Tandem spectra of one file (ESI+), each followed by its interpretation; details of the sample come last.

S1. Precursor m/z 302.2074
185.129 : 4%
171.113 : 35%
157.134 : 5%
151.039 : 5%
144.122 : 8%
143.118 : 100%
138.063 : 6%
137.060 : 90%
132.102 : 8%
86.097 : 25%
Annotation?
C14H28N3O4+; most likely C14H27N3O4 as [M+H]+. No structure assigned. Confidence 0.90. Eluted at 1.8 min.
Fragment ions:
185.129: C9H17N2O2+
171.113: C8H15N2O2+
157.134: C8H17N2O+
151.039: C8H7O3+
143.118: C7H15N2O+
137.060: C8H9O2+
132.102: C6H14NO2+
86.097: C5H12N+
Structure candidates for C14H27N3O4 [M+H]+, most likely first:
0.18 Ala-Val-Leu, CC(C)CC(NC(=O)C(NC(=O)C(C)N)C(C)C)C(=O)O
0.09 Ala-Val-Ile, CCC(C)C(NC(=O)C(NC(=O)C(C)N)C(C)C)C(=O)O
0.73 something else

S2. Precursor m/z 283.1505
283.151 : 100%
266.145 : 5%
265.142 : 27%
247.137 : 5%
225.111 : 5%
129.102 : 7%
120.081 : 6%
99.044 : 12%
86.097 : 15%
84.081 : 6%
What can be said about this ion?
By mass alone: 99.044 C5H7O2+, 86.097 C5H12N+, 84.081 C5H10N+. Commonly read as 86.097 (leucine or isoleucine immonium), 84.081 (lysine or pipecolate immonium), though other structures fit. Eluted at 2.0 min.

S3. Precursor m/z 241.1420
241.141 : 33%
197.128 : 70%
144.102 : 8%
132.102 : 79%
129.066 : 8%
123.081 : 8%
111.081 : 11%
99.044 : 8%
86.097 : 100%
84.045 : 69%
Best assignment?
By mass alone: 123.081 C8H11O+, 111.081 C7H11O+, 99.044 C5H7O2+, 86.097 C5H12N+. Commonly read as 86.097 (leucine or isoleucine immonium), though other structures fit. Eluted at 2.0 min.

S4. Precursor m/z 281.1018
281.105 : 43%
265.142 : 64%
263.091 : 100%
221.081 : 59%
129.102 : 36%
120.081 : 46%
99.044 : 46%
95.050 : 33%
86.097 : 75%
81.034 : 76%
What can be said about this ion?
Precursor loses H2O to 263.091, C2H4O2 to 221.081. By mass alone: 129.102 C6H13N2O+, 120.081 C8H10N+, 99.044 C5H7O2+, 95.050 C6H7O+, 86.097 C5H12N+, 81.034 C5H5O+. Commonly read as 120.081 (phenylalanine immonium), 86.097 (leucine or isoleucine immonium), though other structures fit. Eluted at 1.9 min.

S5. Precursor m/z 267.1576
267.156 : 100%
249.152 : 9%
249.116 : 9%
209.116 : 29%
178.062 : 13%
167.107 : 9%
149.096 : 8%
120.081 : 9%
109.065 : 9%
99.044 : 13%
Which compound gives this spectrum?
By mass alone: 120.081 C8H10N+, 109.065 C7H9O+, 99.044 C5H7O2+. Commonly read as 120.081 (phenylalanine immonium), though other structures fit. Eluted at 2.1 min.

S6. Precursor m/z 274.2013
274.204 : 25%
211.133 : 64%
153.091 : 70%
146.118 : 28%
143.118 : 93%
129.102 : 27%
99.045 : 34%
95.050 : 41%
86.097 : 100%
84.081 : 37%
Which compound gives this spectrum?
Tentative composition C14H28NO4+. Confidence 0.59. Eluted at 1.9 min.
Fragment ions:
274.204: C14H28NO4+ (precursor)
211.133: C12H19O3+ loss of C2H9NO
146.118: C7H16NO2+
99.045: C5H7O2+
95.050: C6H7O+
86.097: C5H12N+
84.081: C5H10N+

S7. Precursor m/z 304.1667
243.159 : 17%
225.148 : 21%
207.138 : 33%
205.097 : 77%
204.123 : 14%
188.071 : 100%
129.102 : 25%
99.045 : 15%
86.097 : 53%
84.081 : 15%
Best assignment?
Likely Val-trp, CC(C)C(N)C(=O)NC(Cc1c[nH]c2ccccc12)C(=O)O or a close isomer (C16H21N3O3, [M+H]+). Confidence 0.76. Eluted at 2.1 min.
Fragment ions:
207.138: C13H19O2+ loss of C3H3N3O
205.097: C11H13N2O2+ loss of C5H9NO
188.071: C11H10NO2+
129.102: C6H13N2O+
99.045: C5H7O2+
86.097: C5H12N+
84.081: C5H10N+
Structure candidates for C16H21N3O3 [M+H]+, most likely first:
0.23 Val-trp, CC(C)C(N)C(=O)NC(Cc1c[nH]c2ccccc12)C(=O)O
0.03 2-(2-aminopentanoylamino)-3-(1H-indol-3-yl)propanoic acid, CCCC(N)C(=O)NC(Cc1c[nH]c2ccccc12)C(=O)O
0.74 something else

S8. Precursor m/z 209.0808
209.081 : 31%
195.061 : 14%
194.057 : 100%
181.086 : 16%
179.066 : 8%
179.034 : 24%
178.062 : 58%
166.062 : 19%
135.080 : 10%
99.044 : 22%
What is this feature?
C11H13O4+; most likely C11H12O4 as [M+H]+. No structure assigned. Confidence 0.82. Eluted at 1.8 min.
Fragment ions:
209.081: C11H13O4+ (precursor)
194.057: C10H10O4+•
181.086: C10H13O3+ loss of CO
179.034: C9H7O4+ loss of C2H6
178.062: C10H10O3+•
166.062: C9H10O3+•
135.080: C9H11O+ loss of C2H2O3
99.044: C5H7O2+
Structure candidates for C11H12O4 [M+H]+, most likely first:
0.21 4,6,7-trimethoxy-1-benzofuran, COc1cc(OC)c2ccoc2c1OC
0.04 4,5,7-trimethoxy-2-benzofuran, COc1cc(OC)c2cocc2c1OC
0.04 4,5,6-trimethoxy-1-benzofuran, COc1cc2occc2c(OC)c1OC
0.71 something else

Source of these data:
Listed for the study as a whole: Homo sapiens, environmental samples
Instrument: Orbitrap (Q-Exactive)
Preparation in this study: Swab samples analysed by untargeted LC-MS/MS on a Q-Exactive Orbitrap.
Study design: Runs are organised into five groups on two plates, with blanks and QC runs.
Material: swab
